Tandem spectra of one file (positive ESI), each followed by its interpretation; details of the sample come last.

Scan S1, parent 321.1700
125.0962   100 (C8H13O+ (loss of C10H12O4)) | 83.0493   90 (C5H7O+) | 141.0911   62 (C8H13O2+ (loss of C10H12O3)) | 107.0857   58 (C8H11+) | 115.0392   23 (C5H7O3+) | 86.0603   16 | 321.1682   10 (C18H25O5+ precursor) | 79.0545   9 (C6H7+) | 127.0755   9 (C7H11O2+ (loss of C11H14O3)) | 81.0701   9 (C6H9+) | 93.0700   9 (C7H9+) | 109.0649   8 (C7H9O+) | 100.0519   8 | 172.0969   8
ID: Tentative composition C18H25O5+. A better scan would help confirm this. tR 3.0 min.

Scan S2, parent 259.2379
214.1808   100 (C12H24NO2+ (loss of C2H7N)) | 95.0855   58 (C7H11+ (loss of C7H20N2O2)) | 161.1326   45 | 179.1434   41 | 69.0340   29 (C4H5O+ (loss of C10H26N2O)) | 81.0700   28 (C6H9+ (loss of C8H22N2O2)) | 215.1639   26 | 197.1537   13 | 87.0442   12 (C4H7O2+ (loss of C10H24N2)) | 137.1328   10 (C10H17+ (loss of C4H14N2O2)) | 97.0646   9 (C6H9O+ (loss of C8H22N2O)) | 119.0855   8 (C9H11+ (loss of C5H20N2O2)) | 133.1011   8 (C10H13+ (loss of C4H18N2O2)) | 67.0547   7 (C5H7+ (loss of C9H24N2O2))
ID: Likely formula C14H30N2O2 ([M+H]+, ion C14H31N2O2+). A better scan would help confirm this. tR 3.0 min.

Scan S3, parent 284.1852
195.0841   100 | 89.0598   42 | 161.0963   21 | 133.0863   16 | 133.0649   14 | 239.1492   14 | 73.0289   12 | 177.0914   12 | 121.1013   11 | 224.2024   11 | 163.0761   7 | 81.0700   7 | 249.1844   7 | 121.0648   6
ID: Tentative composition C15H26NO4+. Some main peaks are unassigned, so the spectrum may be mixed. tR 3.1 min.

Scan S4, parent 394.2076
101.0598   100 (C5H9O2+) | 59.0496   38 (C3H7O+) | 87.0442   36 (C4H7O2+) | 187.0967   34 (C9H15O4+) | 69.0338   29 (C4H5O+) | 155.0705   6 (C8H11O3+) | 173.0813   5 (C8H13O4+) | 119.0702   4 (C5H11O3+)
ID: Tentative composition C17H32NO9+. tR 3.0 min.
Possible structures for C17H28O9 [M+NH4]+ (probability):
  COC(=O)CC(C)OC(=O)CC(C)OC(=O)CC(C)OC(=O)CC(C)O (in silico), p=13%
  other, p=87%

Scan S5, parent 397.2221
149.0961   100 (C10H13O+) | 107.0492   98 (C7H7O+) | 111.0441   79 (C6H7O2+) | 185.0818   67 (C9H13O4+) | 79.0545   64 (C6H7+) | 137.0597   64 (C8H9O2+) | 109.0649   63 (C7H9O+) | 135.0442   62 (C8H7O2+) | 397.2226   60 (C21H33O7+ precursor) | 135.0806   57 (C9H11O+) | 239.1276   56 (C13H19O4+ (loss of C8H14O3)) | 125.0597   52 (C7H9O2+) | 259.1692   49 (C17H23O2+ (loss of C4H10O5)) | 67.0547   46 (C5H7+)
ID: Tentative composition C21H33O7+. tR 3.0 min.

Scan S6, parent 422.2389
101.0598   100 (C5H9O2+) | 187.0967   67 (C9H15O4+) | 59.0496   32 (C3H7O+) | 87.0442   28 (C4H7O2+) | 69.0338   28 (C4H5O+) | 251.0894   20 | 291.1189   14 | 173.0809   11 (C8H13O4+) | 155.0705   11 (C8H11O3+) | 119.0706   10 (C5H11O3+) | 273.1328   4 (C13H21O6+ (loss of C6H15NO3))
ID: Tentative composition C19H36NO9+. tR 3.0 min.

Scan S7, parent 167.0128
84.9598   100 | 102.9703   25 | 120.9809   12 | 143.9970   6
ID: Likely inorganic or metal-containing ion. tR 3.1 min.

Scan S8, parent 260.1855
151.0755   100 | 123.0804   81 (C8H11O+ (loss of C5H15NO3)) | 215.1279   53 (C11H19O4+ (loss of C2H7N)) | 79.0543   39 (C6H7+ (loss of C7H19NO4)) | 183.1019   32 (C10H15O3+ (loss of C3H11NO)) | 95.0854   32 (C7H11+ (loss of C6H15NO4)) | 93.0699   11 (C7H9+ (loss of C6H17NO4)) | 155.1065   10 (C9H15O2+ (loss of C4H11NO2)) | 242.2479   6 | 237.9078   5 | 165.0908   5 (C10H13O2+ (loss of C3H13NO2)) | 84.9599   4
ID: Tentative composition C13H26NO4+. tR 2.9 min.

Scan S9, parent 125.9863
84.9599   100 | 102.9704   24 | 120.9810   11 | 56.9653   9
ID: Probably not a sample metabolite as such: calcium adduct ion, CaC3H4NO2+. tR 2.9 min.

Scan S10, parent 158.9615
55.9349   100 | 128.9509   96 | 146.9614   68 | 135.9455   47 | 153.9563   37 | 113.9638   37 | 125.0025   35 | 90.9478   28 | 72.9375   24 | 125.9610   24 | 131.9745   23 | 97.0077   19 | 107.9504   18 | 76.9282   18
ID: Likely inorganic or metal-containing ion. tR 3.0 min.

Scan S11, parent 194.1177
194.1177   100 (C11H16NO2+ precursor) | 135.0441   52 (C8H7O2+ (loss of C3H9N)) | 58.0656   17 (C3H8N+ (loss of C8H8O2)) | 165.0913   4 (C10H13O2+ (loss of CH3N)) | 89.0597   4 | 107.0491   2 (C7H7O+ (loss of C4H9NO))
ID: Likely formula C11H16NO2 ([M]+, ion C11H16NO2+). tR 2.9 min.
Possible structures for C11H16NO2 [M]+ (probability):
  (4-carboxyphenyl)methyl-trimethylazanium, C[N+](C)(C)Cc1ccc(C(=O)O)cc1, p=57%
  (3-carboxyphenyl)methyl-trimethylazanium, C[N+](C)(C)Cc1cccc(C(=O)O)c1, p=6%
  other, p=37%

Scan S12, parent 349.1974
173.1175   100 (C9H17O3+ (loss of C9H13NaO2)) | 109.1012   48 (C8H13+) | 67.0545   42 (C5H7+) | 81.0701   40 (C6H9+) | 195.1382   38 (C12H19O2+ (loss of C6H11NaO3)) | 155.1067   35 (C9H15O2+ (loss of C9H15NaO3)) | 149.1329   32 (C11H17+) | 277.2164   31 | 213.1483   25 (C12H21O3+ (loss of C6H9NaO2)) | 95.0857   23 (C7H11+) | 174.1210   22 | 189.1128   21 (C9H17O4+ (loss of C9H13NaO)) | 107.0854   20 (C8H11+) | 93.0699   20 (C7H9+)
ID: Tentative composition C18H30NaO5+. tR 3.1 min.

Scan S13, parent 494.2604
69.0338   100 (C4H5O+) | 155.0704   61 (C8H11O3+) | 87.0442   33 (C4H7O2+) | 133.0653   32 (C9H9O+) | 259.1176   25 (C12H19O6+) | 89.0598   23 (C4H9O2+) | 173.0807   13 (C8H13O4+) | 140.0684   10 | 191.0922   8 (C8H15O5+) | 184.1693   8 (C11H22NO+) | 492.4057   7 | 241.1077   7 (C12H17O5+) | 163.0394   7 (C9H7O3+) | 363.1661   7 (C16H27O9+ (loss of C6H13NO2))
ID: Likely formula C22H36O11 ([M+NH4]+, ion C22H40NO11+). Likely class: Carboxylic acids and derivatives. tR 3.0 min.
Possible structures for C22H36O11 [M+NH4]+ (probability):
  CCOC(=O)CC(C)OC(=O)CC(C)OC(=O)CC(C)OC(=O)CC(C)OC(=O)CC(C)O (in silico), p=19%
  other, p=81%

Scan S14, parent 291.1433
69.0339   100 (C4H5O+) | 101.0598   53 (C5H9O2+ (loss of C8H14O5)) | 262.0857   50 | 87.0441   48 (C4H7O2+) | 119.0704   40 (C5H11O3+ (loss of C8H12O4)) | 59.0497   37 (C3H7O+) | 263.0899   35 | 168.0445   28 | 272.0697   27 | 57.0340   24 (C3H5O+) | 273.0746   21 | 169.0484   18 | 234.0916   16 | 235.0954   16
ID: Tentative composition C13H23O7+. tR 3.1 min.
Possible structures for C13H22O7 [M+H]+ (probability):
  COC(=O)CC(C)OC(=O)CC(C)OC(=O)CC(C)O, p=19%
  CC1(C)OCC(C2OC(O)C3(CO)OC(C)(C)OC23)O1, p=5%
  CC1(C)OC2OC(CO)(C3COC(C)(C)O3)C(O)C2O1, p=3%
  other, p=73%

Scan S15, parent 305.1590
101.0598   100 (C5H9O2+) | 69.0338   83 (C4H5O+) | 83.0493   66 (C5H7O+) | 115.0755   60 (C6H11O2+ (loss of C8H14O5)) | 87.0442   46 (C4H7O2+) | 59.0496   42 (C3H7O+) | 119.0704   33 (C5H11O3+ (loss of C9H14O4)) | 55.0547   22 (C4H7+) | 73.0651   8 (C4H9O+) | 169.0861   7 (C9H13O3+ (loss of C5H12O4)) | 105.0547   7 (C4H9O3+) | 133.0861   6 (C6H13O3+ (loss of C8H12O4))
ID: Likely formula C14H24O7 ([M+H]+, ion C14H25O7+). tR 2.9 min.

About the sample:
Source given for the study: environmental samples
Acquired on: Q Exactive
Preparation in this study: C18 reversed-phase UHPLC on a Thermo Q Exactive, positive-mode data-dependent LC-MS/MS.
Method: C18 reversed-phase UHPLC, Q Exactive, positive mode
Title: EMP 500 Metabolomics
MassIVE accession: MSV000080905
